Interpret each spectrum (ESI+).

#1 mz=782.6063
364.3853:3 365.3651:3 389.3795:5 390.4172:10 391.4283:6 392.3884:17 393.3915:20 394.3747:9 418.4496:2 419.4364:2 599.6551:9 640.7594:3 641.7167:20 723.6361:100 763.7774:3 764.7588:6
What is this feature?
Tentative composition C45H85NO7P+. A better scan would help confirm this. tR 60.1 min.

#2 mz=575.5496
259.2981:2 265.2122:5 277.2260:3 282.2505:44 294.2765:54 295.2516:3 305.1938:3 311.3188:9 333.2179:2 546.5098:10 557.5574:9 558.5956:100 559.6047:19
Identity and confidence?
Composition C37H71N2O2+; not identified further. A better scan would help confirm this. Some main peaks are unassigned, so the spectrum may be mixed. tR 60.1 min.

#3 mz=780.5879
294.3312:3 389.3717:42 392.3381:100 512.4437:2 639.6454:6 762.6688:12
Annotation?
Tentative composition C45H83NO7P+. tR 60.2 min.

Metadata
Sample origin: Homo sapiens
MS platform: LTQ Orbitrap Velos
Treatment: MERS-CoV delta4b mutant infection
Material: Calu-3 2B4 cells
Time: 12 hours
Method: lipidomics, positive mode
Dataset: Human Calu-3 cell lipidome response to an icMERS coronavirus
